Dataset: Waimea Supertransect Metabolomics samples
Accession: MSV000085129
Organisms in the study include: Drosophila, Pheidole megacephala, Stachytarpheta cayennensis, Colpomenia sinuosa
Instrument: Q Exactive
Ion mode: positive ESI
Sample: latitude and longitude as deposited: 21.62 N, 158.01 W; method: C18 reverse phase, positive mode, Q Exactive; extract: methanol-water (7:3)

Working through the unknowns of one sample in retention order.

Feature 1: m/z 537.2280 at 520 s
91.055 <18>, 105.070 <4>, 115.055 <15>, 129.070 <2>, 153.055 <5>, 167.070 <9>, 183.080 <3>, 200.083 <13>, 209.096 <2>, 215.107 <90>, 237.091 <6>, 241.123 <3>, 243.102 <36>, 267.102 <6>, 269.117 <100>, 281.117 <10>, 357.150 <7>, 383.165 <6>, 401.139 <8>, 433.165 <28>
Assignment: Tentative composition C34H33O6+. Class: Flavonoids.
Fragment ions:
- 433.165 C26H25O6+
- 401.139 C25H21O5+
- 383.165 C26H23O3+
- 357.150 C24H21O3+
- 281.117 C18H17O3+
- 269.117 C17H17O3+
- 267.102 C17H15O3+
- 243.102 C15H15O3+
- 237.091 C16H13O2+
- 215.107 C14H15O2+
- 200.083 C13H12O2+•
- 167.070 C9H11O3+
- 153.055 C8H9O3+
- 115.055 C9H7+
- 91.055 C7H7+

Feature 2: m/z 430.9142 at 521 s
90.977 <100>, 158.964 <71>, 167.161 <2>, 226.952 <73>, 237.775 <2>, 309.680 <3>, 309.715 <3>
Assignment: Reads as salt cluster ion (C6H6O12Na7+).

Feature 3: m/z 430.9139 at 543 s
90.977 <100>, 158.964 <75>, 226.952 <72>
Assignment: Reads as salt cluster ion (C6H6O12Na7+).

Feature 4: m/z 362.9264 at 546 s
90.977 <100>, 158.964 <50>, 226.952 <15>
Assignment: Reads as salt cluster ion (C5H5O10Na6+).

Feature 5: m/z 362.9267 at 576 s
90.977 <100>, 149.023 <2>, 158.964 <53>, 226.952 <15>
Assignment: Reads as salt cluster ion (C5H5O10Na6+).

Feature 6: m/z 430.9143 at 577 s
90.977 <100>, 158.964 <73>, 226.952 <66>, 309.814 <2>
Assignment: Reads as salt cluster ion (C6H6O12Na7+).

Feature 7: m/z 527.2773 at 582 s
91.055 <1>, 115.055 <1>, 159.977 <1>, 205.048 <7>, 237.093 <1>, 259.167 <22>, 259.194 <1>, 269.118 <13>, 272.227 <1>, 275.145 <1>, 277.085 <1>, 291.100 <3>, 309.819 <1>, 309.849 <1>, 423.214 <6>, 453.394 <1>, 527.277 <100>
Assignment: Fragments with one fitting formula: 115.055 C9H7+, 91.055 C7H7+. Candidate ion formulas, none certain: C32H40NaO5+ (score 0.21, explains 81%).

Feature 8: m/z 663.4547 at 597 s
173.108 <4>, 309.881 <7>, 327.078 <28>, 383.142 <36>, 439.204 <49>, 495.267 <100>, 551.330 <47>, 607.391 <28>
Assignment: [M+H]+ of C42H63O4P, probably Tris(2,4-di-tert-butylphenyl)phosphate, CC(C)(C)c1ccc(OP(=O)(Oc2ccc(C(C)(C)C)cc2C(C)(C)C)Oc2ccc(C(C)(C)C)cc2C(C)(C)C)c(C(C)(C)C)c1. Class: Organic phosphoric acids and derivatives.
Fragment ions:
- 607.391 C38H56O4P+
- 551.330 C34H48O4P+
- 495.267 C30H40O4P+
- 439.204 C26H32O4P+
- 383.142 C22H24O4P+
- 327.078 C18H16O4P+
Possible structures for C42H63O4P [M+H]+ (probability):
- Tris(2,4-di-tert-butylphenyl)phosphate, CC(C)(C)c1ccc(OP(=O)(Oc2ccc(C(C)(C)C)cc2C(C)(C)C)Oc2ccc(C(C)(C)C)cc2C(C)(C)C)c(C(C)(C)C)c1 (0.77)
- tris(3,5-ditert-butylphenyl) phosphate, CC(C)(C)c1cc(OP(=O)(Oc2cc(C(C)(C)C)cc(C(C)(C)C)c2)Oc2cc(C(C)(C)C)cc(C(C)(C)C)c2)cc(C(C)(C)C)c1 (0.04)
- none of these (0.19)

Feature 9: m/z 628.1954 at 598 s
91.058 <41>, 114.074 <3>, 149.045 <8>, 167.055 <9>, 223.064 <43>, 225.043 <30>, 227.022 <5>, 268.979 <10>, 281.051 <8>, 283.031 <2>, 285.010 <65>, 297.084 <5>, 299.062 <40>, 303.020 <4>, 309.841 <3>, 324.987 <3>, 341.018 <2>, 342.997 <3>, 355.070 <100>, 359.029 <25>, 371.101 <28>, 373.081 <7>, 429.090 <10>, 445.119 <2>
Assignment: Reads as siloxane background ion.

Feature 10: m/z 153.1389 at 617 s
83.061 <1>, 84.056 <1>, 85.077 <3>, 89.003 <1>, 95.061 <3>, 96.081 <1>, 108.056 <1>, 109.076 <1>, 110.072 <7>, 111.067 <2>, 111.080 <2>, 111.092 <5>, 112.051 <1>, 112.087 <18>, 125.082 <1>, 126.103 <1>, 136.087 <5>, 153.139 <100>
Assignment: Ion formula C9H17N2+; adduct and structure open. This scan alone may not settle the call.

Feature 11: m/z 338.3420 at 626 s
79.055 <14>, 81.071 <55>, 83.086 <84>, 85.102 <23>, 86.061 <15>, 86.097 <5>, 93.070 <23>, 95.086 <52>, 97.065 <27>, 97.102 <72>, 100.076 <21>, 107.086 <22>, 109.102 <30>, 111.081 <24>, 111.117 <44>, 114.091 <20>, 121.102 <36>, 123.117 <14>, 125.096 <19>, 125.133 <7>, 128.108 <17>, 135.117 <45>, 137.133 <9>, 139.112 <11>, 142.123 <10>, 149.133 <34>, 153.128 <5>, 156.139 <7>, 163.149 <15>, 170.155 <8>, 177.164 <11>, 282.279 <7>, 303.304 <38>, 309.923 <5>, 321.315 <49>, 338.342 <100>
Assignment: Likely formula C22H43NO ([M+H]+, ion C22H44NO+). Class: Fatty Acyls.
Fragment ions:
- 338.342 C22H44NO+ (precursor)
- 321.315 C22H41O+
- 303.304 C22H39+
- 282.279 C18H36NO+
- 177.164 C13H21+
- 170.155 C10H20NO+
- 163.149 C12H19+
- 156.139 C9H18NO+
- 153.128 C10H17O+
- 149.133 C11H17+
- 142.123 C8H16NO+
- 139.112 C9H15O+
- 137.133 C10H17+
- 135.117 C10H15+
- 128.108 C7H14NO+
- 125.133 C9H17+
- 125.096 C8H13O+
- 123.117 C9H15+
- 121.102 C9H13+
- 114.091 C6H12NO+
- 111.117 C8H15+
- 111.081 C7H11O+
- 109.102 C8H13+
- 107.086 C8H11+
- 100.076 C5H10NO+
- 97.102 C7H13+
- 97.065 C6H9O+
- 95.086 C7H11+
- 93.070 C7H9+
- 86.097 C5H12N+
- 86.061 C4H8NO+
- 85.102 C6H13+
- 83.086 C6H11+
- 81.071 C6H9+
- 79.055 C6H7+

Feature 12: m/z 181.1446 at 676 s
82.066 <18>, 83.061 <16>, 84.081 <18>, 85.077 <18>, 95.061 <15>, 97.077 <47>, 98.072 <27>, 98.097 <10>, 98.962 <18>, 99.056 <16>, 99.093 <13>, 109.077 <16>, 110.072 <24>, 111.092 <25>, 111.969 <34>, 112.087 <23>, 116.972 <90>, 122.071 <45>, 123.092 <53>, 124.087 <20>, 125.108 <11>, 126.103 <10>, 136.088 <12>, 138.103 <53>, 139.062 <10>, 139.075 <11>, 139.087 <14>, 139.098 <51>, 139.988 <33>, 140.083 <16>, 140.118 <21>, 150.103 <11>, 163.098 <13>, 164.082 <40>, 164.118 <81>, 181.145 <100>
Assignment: Tentative composition C9H17N4+.
Fragment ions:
- 181.145 C9H17N4+ (precursor)
- 164.118 C9H14N3+
- 150.103 C8H12N3+
- 140.118 C7H14N3+
- 139.098 C6H11N4+
- 138.103 C7H12N3+
- 136.088 C7H10N3+
- 126.103 C6H12N3+
- 125.108 C7H13N2+
- 124.087 C6H10N3+
- 123.092 C7H11N2+
- 122.071 C6H8N3+
- 112.087 C5H10N3+
- 111.092 C6H11N2+
- 110.072 C5H8N3+
- 109.077 C6H9N2+
- 99.093 C5H11N2+
- 98.097 C6H12N+
- 98.072 C4H8N3+
- 97.077 C5H9N2+
- 95.061 C5H7N2+
- 85.077 C4H9N2+
- 84.081 C5H10N+
- 83.061 C4H7N2+
- 82.066 C5H8N+

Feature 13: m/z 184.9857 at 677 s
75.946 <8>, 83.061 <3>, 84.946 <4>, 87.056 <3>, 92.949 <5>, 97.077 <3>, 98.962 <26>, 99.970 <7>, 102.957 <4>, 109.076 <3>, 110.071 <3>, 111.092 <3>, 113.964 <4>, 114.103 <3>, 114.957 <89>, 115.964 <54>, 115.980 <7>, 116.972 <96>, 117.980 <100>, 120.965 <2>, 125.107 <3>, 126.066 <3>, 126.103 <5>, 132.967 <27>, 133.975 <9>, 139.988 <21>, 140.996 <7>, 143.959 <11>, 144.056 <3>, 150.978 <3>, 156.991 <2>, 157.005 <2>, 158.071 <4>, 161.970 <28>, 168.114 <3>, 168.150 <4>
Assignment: Reads as inorganic or metal-containing ion.

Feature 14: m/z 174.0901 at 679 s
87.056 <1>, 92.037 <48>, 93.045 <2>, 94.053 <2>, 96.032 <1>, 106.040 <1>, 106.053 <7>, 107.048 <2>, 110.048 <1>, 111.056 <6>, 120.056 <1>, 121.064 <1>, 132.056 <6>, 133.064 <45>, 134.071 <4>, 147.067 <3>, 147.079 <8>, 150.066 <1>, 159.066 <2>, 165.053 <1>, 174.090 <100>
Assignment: Neutral losses: HCN to 147.079. Fragments with one fitting formula: 134.071 C7H8N3+, 132.056 C7H6N3+.

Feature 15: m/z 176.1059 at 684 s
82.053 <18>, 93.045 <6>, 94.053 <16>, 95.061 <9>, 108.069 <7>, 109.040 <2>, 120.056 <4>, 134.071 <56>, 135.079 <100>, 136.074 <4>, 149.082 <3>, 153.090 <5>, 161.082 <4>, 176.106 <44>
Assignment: Fragments with one fitting formula: 134.071 C7H8N3+.

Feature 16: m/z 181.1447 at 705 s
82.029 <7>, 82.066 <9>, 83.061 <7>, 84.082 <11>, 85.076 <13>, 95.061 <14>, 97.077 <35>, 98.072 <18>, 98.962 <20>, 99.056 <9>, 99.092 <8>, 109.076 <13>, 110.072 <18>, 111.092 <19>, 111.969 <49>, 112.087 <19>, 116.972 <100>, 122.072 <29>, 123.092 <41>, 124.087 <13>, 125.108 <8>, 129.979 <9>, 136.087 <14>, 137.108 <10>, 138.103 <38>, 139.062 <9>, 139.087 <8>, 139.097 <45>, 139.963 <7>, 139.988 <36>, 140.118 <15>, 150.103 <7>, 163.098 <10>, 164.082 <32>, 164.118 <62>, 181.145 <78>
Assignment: Tentative composition C9H17N4+.
Fragment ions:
- 181.145 C9H17N4+ (precursor)
- 164.118 C9H14N3+
- 150.103 C8H12N3+
- 140.118 C7H14N3+
- 139.097 C6H11N4+
- 138.103 C7H12N3+
- 137.108 C8H13N2+
- 136.087 C7H10N3+
- 125.108 C7H13N2+
- 124.087 C6H10N3+
- 123.092 C7H11N2+
- 122.072 C6H8N3+
- 112.087 C5H10N3+
- 111.092 C6H11N2+
- 110.072 C5H8N3+
- 109.076 C6H9N2+
- 99.092 C5H11N2+
- 98.072 C4H8N3+
- 97.077 C5H9N2+
- 95.061 C5H7N2+
- 85.076 C4H9N2+
- 84.082 C5H10N+
- 83.061 C4H7N2+
- 82.066 C5H8N+
